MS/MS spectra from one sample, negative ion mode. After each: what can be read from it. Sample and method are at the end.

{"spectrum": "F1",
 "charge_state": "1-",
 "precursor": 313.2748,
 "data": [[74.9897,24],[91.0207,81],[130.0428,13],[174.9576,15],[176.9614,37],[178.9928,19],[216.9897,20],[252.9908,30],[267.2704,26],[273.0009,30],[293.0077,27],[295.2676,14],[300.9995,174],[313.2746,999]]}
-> Best ion formula, uncertain: C19H37O3-. This scan alone may not settle the call. It comes off at 9.2 min. CE 40.

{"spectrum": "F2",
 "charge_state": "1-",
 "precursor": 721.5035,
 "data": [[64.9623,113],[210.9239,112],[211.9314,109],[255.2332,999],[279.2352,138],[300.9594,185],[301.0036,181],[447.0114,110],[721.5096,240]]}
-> Composition C38H74O10P-; not identified further. This scan alone may not settle the call. It comes off at 9.2 min. CE 40.

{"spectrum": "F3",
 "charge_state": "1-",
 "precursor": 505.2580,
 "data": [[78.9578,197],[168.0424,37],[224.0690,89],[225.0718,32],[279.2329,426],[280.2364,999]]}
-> Best ion formula, uncertain: C24H42O9P-. The spectrum may be mixed. It comes off at 9.2 min. CE 40.

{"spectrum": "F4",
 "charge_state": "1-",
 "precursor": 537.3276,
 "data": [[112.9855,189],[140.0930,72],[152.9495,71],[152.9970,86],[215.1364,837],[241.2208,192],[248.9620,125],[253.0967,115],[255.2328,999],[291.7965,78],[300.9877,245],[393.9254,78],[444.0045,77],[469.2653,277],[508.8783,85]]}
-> Best ion formula, uncertain: C26H49O11-. This scan alone may not settle the call. Much of the strong signal is not assigned to this ion. It comes off at 9.2 min. CE 40.

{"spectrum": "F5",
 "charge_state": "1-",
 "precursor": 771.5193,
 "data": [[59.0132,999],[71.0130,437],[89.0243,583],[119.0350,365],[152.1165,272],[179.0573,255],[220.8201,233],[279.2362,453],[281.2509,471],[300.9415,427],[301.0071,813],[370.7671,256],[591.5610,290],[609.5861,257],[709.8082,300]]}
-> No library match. Formula: undetermined. The spectrum may be mixed. It comes off at 9.2 min. CE 40.

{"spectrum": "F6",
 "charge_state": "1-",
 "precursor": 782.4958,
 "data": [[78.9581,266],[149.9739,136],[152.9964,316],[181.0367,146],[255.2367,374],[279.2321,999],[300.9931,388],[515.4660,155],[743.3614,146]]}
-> C42H73NO10P-; most likely C42H74NO10P as [M-H]-. No structure assigned. (p = 0.75). It comes off at 9.2 min. CE 40.
Peaks:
  78.9581 O3P-
  181.0367 C8H7NO4-•
  279.2321 C18H31O2-
  515.4660 C31H63O5-

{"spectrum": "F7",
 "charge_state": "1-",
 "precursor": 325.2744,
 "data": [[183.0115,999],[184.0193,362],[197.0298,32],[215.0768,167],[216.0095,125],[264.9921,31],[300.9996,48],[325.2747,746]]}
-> Best ion formula, uncertain: C20H37O3-. The spectrum may be mixed. It comes off at 9.2 min. CE 40.

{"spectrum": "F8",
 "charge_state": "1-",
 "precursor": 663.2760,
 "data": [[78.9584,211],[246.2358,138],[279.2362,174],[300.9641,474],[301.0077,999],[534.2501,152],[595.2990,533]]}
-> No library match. Formula: undetermined. It comes off at 9.2 min. CE 40.

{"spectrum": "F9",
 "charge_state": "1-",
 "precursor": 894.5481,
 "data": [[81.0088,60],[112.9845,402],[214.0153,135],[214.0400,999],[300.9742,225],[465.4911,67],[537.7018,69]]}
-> Best ion formula, uncertain: C46H82NNaO12P-. This ion alone may not settle the call. It comes off at 9.2 min. CE 40.

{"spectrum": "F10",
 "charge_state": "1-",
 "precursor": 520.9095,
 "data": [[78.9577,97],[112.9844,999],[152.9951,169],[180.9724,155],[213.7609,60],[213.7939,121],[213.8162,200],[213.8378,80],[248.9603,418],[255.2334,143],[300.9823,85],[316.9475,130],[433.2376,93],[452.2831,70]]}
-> Reads as inorganic or metal-containing ion. (p = 0.80). It comes off at 9.2 min. CE 40.

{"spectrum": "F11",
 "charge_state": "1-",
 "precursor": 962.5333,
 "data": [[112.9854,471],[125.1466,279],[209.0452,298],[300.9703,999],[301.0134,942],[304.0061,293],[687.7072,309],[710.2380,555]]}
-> Best ion formula, uncertain: C47H80NO19-. (p = 0.57). It comes off at 9.2 min. CE 40.
Ranked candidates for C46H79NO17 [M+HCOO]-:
  Relomycin, CCC1OC(=O)CC(O)C(C)C(OC2OC(C)C(OC3CC(C)(O)C(O)C(C)O3)C(N(C)C)C2O)C(CCO)CC(C)C(=O)C=CC(C)=CC1COC1OC(C)C(O)C(OC)C1OC (0.43)
  other (0.57)
Peaks:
  304.0061 C10H8O11-•

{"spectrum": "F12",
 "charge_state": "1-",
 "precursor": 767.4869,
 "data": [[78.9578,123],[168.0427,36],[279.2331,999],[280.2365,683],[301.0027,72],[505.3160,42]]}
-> Composition C42H72O10P-; not identified further. The spectrum may be mixed. It comes off at 9.2 min. CE 40.

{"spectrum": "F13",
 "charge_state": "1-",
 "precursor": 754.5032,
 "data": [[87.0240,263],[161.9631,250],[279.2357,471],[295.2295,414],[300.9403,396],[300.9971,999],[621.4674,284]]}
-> Best ion formula, uncertain: C41H73NO9P-. It comes off at 9.2 min. CE 40.

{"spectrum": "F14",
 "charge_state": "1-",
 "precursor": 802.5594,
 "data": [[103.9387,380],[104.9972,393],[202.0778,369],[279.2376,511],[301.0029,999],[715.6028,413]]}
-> Best ion formula, uncertain: C43H81NO10P-. It comes off at 9.2 min. CE 40.

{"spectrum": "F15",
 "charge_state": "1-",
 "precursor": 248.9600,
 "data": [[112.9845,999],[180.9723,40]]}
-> Probably not a sample metabolite as such: salt cluster ion, C4O4F6Na-. (p = 0.97). It comes off at 9.2 min. CE 40.

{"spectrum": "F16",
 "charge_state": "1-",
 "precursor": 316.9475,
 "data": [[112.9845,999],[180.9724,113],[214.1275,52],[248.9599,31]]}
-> Probably not a sample metabolite as such: salt cluster ion, C5HO6F6Na2-. (p = 0.95). It comes off at 9.2 min. CE 40.

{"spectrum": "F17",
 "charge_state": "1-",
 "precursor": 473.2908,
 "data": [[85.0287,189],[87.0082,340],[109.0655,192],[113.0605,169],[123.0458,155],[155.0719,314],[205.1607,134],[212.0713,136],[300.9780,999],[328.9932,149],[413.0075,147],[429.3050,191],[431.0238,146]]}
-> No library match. Formula: undetermined. It comes off at 9.2 min. CE 40.

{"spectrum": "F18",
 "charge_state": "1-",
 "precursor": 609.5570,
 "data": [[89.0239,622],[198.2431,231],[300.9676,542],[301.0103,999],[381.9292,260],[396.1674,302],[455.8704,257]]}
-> Reads as inorganic or metal-containing ion. This scan alone may not settle the call. (p = 0.78). It comes off at 9.3 min. CE 40.

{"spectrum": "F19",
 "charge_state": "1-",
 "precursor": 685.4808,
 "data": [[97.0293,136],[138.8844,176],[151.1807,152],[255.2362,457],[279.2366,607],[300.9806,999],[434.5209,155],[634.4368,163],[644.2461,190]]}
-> Composition C38H70O8P-; not identified further. Much of the strong signal is not assigned to this ion. It comes off at 9.3 min. CE 40.

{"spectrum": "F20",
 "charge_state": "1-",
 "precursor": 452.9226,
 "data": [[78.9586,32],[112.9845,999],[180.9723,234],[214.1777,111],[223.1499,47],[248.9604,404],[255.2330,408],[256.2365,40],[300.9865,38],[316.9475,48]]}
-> Reads as inorganic or metal-containing ion. (p = 0.80). It comes off at 9.3 min. CE 40.

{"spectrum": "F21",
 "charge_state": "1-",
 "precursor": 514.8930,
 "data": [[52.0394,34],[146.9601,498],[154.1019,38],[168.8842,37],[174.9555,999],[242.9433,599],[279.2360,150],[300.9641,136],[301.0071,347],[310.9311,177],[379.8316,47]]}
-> Reads as inorganic or metal-containing ion. This scan alone may not settle the call. (p = 0.78). It comes off at 9.3 min. CE 40.

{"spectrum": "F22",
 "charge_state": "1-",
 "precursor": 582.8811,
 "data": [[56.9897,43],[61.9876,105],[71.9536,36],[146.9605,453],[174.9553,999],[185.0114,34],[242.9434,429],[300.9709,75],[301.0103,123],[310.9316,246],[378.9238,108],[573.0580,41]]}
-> Reads as inorganic or metal-containing ion. (p = 0.80). It comes off at 9.3 min. CE 40.

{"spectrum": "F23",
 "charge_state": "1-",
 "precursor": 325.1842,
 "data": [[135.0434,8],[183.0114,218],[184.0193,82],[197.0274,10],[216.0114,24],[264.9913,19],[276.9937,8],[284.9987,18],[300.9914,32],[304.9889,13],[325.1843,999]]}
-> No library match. Formula candidates: C18H29O3S- (score 0.15, explains 43%). It comes off at 9.3 min. CE 40.

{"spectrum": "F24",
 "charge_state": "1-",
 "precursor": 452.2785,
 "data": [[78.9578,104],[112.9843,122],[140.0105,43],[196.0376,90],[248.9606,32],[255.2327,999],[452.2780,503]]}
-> Best ion formula, uncertain: C21H43NO7P-. This scan alone may not settle the call. The spectrum may be mixed. It comes off at 9.3 min. CE 40.

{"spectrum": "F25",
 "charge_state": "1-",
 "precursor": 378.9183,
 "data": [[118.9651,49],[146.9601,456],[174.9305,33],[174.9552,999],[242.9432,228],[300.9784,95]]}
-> Reads as inorganic or metal-containing ion. (p = 0.80). It comes off at 9.3 min. CE 40.

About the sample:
Organism or sample type: Triticum aestivum
MS platform: Thermo Q Exactive HF-X Orbitrap
Material: grain
Strain: Zhoumai 22
Method: negative polarity, C18
Extract: 80% methanol
Run details: sample source: wheat grains; cultivar: ZM22
Data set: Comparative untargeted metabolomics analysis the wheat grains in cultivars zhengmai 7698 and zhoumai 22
